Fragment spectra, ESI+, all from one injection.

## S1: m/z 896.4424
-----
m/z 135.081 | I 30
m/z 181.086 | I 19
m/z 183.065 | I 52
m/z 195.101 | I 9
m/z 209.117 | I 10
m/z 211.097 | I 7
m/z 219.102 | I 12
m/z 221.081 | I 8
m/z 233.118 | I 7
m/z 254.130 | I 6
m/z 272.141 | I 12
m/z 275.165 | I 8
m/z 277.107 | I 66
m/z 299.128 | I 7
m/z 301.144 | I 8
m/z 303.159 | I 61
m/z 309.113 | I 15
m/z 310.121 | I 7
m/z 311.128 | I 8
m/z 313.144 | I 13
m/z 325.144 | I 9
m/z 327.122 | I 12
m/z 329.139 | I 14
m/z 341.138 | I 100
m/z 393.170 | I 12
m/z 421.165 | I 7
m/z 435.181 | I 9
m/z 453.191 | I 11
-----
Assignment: Small ions: 135.081 C9H11O+. Eluted at 11.3 min.

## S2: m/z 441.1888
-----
m/z 130.129 | I 5
m/z 136.178 | I 5
m/z 165.091 | I 11 | ion C10H13O2+
m/z 187.111 | I 9 | ion C13H15O+
m/z 205.086 | I 39 | ion C12H13O3+
m/z 217.122 | I 24 | ion C14H17O2+
m/z 273.148 | I 10 | ion C17H21O3+
m/z 341.175 | I 8 | ion C21H25O4+
m/z 381.168 | I 45 | ion C21H26NaO5+
m/z 441.189 | I 100 | ion C23H30NaO7+ precursor
-----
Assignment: Ion formula probably C23H30NaO7+. Confidence 0.78. Eluted at 11.5 min.

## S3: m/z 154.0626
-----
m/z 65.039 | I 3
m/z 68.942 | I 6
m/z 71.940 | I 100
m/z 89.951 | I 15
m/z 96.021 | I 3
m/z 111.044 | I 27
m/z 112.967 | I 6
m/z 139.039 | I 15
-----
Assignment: Small ions: 139.039 C7H7O3+, 111.044 C6H7O2+. Eluted at 11.3 min.

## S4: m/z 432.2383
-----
m/z 107.049 | I 5 | ion C7H7O+
m/z 139.075 | I 9 | ion C8H11O2+
m/z 147.078 | I 5
m/z 151.075 | I 57 | ion C9H11O2+
m/z 153.054 | I 9 | ion C8H9O3+
m/z 165.055 | I 100 | ion C9H9O3+
m/z 165.091 | I 15 | ion C10H13O2+
m/z 167.070 | I 22 | ion C9H11O3+
m/z 173.096 | I 5 | ion C12H13O+
m/z 179.034 | I 9 | ion C9H7O4+
m/z 179.071 | I 47 | ion C10H11O3+
m/z 179.107 | I 29 | ion C11H15O2+
m/z 181.050 | I 15 | ion C9H9O4+
m/z 191.107 | I 5 | ion C12H15O2+
m/z 193.086 | I 26 | ion C11H13O3+
m/z 201.091 | I 7 | ion C13H13O2+
m/z 202.098 | I 12 | ion C13H14O2+•
m/z 211.094 | I 5
m/z 217.123 | I 45 | ion C14H17O2+
m/z 231.102 | I 12 | ion C14H15O3+
m/z 235.133 | I 16 | ion C14H19O3+
m/z 249.113 | I 13 | ion C14H17O4+
m/z 332.134 | I 5
m/z 335.918 | I 5
-----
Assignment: Ion formula probably C24H34NO6+. Confidence 0.88. Eluted at 11.6 min.

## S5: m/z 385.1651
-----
m/z 73.006 | I 2
m/z 73.065 | I 3
m/z 81.070 | I 3
m/z 115.054 | I 3
m/z 117.070 | I 6 | ion C9H9+
m/z 121.065 | I 3
m/z 145.065 | I 25 | ion C10H9O+
m/z 147.080 | I 5 | ion C10H11O+
m/z 155.071 | I 3
m/z 165.055 | I 100 | ion C9H9O3+
m/z 165.090 | I 3
m/z 167.071 | I 3
m/z 173.060 | I 26 | ion C11H9O2+
m/z 173.095 | I 4 | ion C12H13O+
m/z 175.077 | I 5
m/z 177.091 | I 10 | ion C11H13O2+
m/z 179.034 | I 40 | ion C9H7O4+
m/z 179.071 | I 4 | ion C10H11O3+
m/z 188.048 | I 7
m/z 190.063 | I 3
m/z 195.066 | I 6 | ion C10H11O4+
m/z 201.092 | I 3
m/z 203.071 | I 23 | ion C12H11O3+
m/z 205.087 | I 7 | ion C12H13O3+
m/z 208.074 | I 6
m/z 235.097 | I 21
m/z 283.098 | I 3
-----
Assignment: Ion formula probably C22H25O6+. Confidence 0.57. Eluted at 11.6 min.

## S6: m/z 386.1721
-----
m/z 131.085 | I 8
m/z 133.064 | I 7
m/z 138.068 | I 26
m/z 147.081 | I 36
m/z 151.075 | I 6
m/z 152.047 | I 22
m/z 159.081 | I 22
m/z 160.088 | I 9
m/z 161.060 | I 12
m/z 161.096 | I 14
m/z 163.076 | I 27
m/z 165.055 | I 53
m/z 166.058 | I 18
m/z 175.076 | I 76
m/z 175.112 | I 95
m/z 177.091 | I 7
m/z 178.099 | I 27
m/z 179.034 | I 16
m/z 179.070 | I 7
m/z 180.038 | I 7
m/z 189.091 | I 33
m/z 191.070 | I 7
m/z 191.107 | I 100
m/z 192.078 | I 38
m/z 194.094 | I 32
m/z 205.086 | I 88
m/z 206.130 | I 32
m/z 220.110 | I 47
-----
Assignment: Formula candidates: C20H24N3O5+, score 0.08. Small ions: 131.085 C10H11+. Eluted at 11.6 min.

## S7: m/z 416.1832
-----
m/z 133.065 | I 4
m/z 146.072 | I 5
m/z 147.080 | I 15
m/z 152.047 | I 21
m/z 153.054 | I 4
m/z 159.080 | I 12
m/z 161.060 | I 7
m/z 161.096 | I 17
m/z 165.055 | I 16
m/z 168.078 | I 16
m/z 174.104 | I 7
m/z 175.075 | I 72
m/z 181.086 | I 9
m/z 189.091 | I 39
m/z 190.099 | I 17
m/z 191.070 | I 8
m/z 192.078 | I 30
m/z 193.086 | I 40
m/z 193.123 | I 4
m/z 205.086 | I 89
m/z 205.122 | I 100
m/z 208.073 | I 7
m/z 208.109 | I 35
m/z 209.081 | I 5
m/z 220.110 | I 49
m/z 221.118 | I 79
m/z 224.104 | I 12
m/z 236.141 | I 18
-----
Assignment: Formula candidates: C19H31NO7P+, score 0.20. Eluted at 11.7 min.

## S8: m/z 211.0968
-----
m/z 55.054 | I 12 | ion C4H7+
m/z 56.073 | I 6
m/z 57.070 | I 19 | ion C4H9+
m/z 67.054 | I 17 | ion C5H7+
m/z 68.997 | I 9 | ion C3HO2+
m/z 79.054 | I 12 | ion C6H7+
m/z 81.070 | I 20 | ion C6H9+
m/z 91.054 | I 73 | ion C7H7+
m/z 95.049 | I 9 | ion C6H7O+
m/z 95.085 | I 10 | ion C7H11+
m/z 98.984 | I 100
m/z 102.955 | I 8
m/z 105.070 | I 11 | ion C8H9+
m/z 109.028 | I 23 | ion C6H5O2+
m/z 109.101 | I 7 | ion C8H13+
m/z 119.049 | I 71 | ion C8H7O+
m/z 119.957 | I 29
m/z 123.044 | I 16 | ion C7H7O2+
m/z 125.059 | I 7 | ion C7H9O2+
m/z 137.024 | I 9 | ion C7H5O3+
m/z 137.060 | I 15 | ion C8H9O2+
m/z 147.044 | I 42 | ion C9H7O2+
m/z 151.075 | I 10 | ion C9H11O2+
m/z 155.034 | I 98 | ion C7H7O4+
m/z 163.039 | I 11 | ion C9H7O3+
m/z 170.058 | I 39 | ion C8H10O4+•
m/z 181.050 | I 7
m/z 196.073 | I 10
-----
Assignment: C11H15O4+; most likely C11H14O4 as [M+H]+. No structure assigned. Confidence 0.93. Eluted at 11.6 min.

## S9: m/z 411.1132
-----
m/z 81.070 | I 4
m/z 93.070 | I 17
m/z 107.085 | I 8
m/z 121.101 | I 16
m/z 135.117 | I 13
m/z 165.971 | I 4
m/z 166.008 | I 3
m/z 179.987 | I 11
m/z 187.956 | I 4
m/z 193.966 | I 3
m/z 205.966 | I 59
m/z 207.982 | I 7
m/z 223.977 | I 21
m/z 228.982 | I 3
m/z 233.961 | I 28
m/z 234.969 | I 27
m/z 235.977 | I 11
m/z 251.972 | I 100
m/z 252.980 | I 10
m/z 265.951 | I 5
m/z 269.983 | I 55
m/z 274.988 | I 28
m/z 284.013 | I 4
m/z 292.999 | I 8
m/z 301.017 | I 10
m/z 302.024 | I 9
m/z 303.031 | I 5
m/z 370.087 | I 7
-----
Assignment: Small ions: 135.117 C10H15+, 121.101 C9H13+, 107.085 C8H11+, 93.070 C7H9+. Eluted at 11.7 min.

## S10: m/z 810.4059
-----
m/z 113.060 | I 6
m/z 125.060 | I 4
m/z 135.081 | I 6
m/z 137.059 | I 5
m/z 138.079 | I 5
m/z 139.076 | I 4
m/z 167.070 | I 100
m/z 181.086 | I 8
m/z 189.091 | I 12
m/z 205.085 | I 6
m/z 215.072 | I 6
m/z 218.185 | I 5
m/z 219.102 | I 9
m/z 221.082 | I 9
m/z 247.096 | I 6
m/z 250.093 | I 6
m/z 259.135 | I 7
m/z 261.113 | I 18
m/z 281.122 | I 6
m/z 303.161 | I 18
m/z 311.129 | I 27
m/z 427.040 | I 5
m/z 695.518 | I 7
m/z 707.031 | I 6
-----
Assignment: Small ions: 167.070 C9H11O3+, 135.081 C9H11O+, 113.060 C6H9O2+. Eluted at 11.4 min.

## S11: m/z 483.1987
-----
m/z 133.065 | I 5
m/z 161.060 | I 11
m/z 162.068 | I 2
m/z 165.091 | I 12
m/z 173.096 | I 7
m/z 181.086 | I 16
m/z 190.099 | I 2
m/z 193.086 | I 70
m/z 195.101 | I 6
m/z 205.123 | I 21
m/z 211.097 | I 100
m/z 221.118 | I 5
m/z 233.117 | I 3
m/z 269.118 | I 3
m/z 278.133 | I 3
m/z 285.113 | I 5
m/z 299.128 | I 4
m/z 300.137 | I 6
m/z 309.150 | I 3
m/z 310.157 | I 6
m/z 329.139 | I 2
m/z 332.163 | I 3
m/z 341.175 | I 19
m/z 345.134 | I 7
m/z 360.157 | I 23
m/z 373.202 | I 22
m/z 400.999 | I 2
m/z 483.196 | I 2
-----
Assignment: Formula candidates: C28H29F2O5+, score 0.09. Small ions: 165.091 C10H13O2+. Eluted at 11.3 min.

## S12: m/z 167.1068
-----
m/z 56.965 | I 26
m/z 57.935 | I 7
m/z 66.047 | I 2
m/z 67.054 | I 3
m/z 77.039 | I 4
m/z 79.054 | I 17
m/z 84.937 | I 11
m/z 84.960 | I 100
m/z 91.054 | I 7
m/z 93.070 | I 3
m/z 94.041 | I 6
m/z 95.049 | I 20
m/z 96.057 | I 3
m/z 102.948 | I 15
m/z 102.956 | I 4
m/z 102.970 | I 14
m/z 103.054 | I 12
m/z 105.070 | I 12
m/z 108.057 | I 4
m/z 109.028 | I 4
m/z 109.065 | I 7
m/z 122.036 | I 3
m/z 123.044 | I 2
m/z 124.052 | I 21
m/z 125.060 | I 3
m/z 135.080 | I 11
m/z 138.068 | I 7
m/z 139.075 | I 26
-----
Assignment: C10H15O2+; most likely C10H14O2 as [M+H]+. No structure assigned. Much of the strong signal is not assigned to this ion. Eluted at 11.3 min.

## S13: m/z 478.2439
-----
m/z 69.070 | I 19 | ion C5H9+
m/z 79.054 | I 10 | ion C6H7+
m/z 81.069 | I 49 | ion C6H9+
m/z 83.085 | I 14 | ion C6H11+
m/z 91.054 | I 7 | ion C7H7+
m/z 93.069 | I 14 | ion C7H9+
m/z 95.085 | I 37 | ion C7H11+
m/z 97.101 | I 9 | ion C7H13+
m/z 107.085 | I 9 | ion C8H11+
m/z 109.101 | I 24 | ion C8H13+
m/z 119.085 | I 7 | ion C9H11+
m/z 121.101 | I 13 | ion C9H13+
m/z 123.116 | I 9 | ion C9H15+
m/z 133.101 | I 8 | ion C10H13+
m/z 135.117 | I 6 | ion C10H15+
m/z 147.116 | I 7 | ion C11H15+
m/z 149.132 | I 5 | ion C11H17+
m/z 161.132 | I 8 | ion C12H17+
m/z 165.091 | I 5 | ion C10H13O2+
m/z 179.070 | I 9 | ion C10H11O3+
m/z 211.096 | I 29 | ion C11H15O4+
m/z 219.102 | I 7 | ion C13H15O3+
m/z 233.117 | I 5 | ion C14H17O3+
m/z 299.128 | I 5 | ion C18H19O4+
m/z 327.122 | I 14
m/z 328.130 | I 6
m/z 337.273 | I 100
m/z 359.149 | I 10 | ion C20H23O6+
-----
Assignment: Ion formula probably C25H36NO8+. Confidence 0.61. Eluted at 11.4 min.

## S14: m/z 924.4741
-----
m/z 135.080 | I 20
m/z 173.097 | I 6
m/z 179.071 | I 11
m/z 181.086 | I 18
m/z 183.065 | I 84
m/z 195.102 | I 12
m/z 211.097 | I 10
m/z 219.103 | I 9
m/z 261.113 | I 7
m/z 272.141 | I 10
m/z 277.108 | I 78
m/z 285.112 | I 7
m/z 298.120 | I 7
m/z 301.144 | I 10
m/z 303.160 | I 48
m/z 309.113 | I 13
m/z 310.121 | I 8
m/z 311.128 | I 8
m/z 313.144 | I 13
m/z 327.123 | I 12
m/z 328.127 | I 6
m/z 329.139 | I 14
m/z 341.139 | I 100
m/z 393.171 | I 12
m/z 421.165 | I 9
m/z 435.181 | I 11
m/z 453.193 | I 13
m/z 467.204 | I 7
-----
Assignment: Small ions: 135.080 C9H11O+. Eluted at 11.3 min.

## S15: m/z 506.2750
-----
m/z 105.070 | I 4
m/z 118.041 | I 3
m/z 124.052 | I 2
m/z 133.065 | I 10 | ion C9H9O+
m/z 150.068 | I 2
m/z 161.060 | I 9 | ion C10H9O2+
m/z 165.091 | I 11 | ion C10H13O2+
m/z 179.070 | I 2
m/z 193.086 | I 100 | ion C11H13O3+
m/z 208.109 | I 4
m/z 211.097 | I 11 | ion C11H15O4+
m/z 223.097 | I 2
m/z 327.124 | I 3
-----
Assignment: Ion formula probably C27H40NO8+. Confidence 0.87. Eluted at 11.5 min.

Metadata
Sample origin: Piper
Instrument: Orbitrap ID-X
Preparation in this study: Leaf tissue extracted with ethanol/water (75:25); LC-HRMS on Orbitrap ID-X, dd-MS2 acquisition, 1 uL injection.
Material: leaf
Method: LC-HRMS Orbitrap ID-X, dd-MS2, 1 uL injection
Extract: ethanol/water 75:25
Study: Piper Plants LC-HRMS Screening
MassIVE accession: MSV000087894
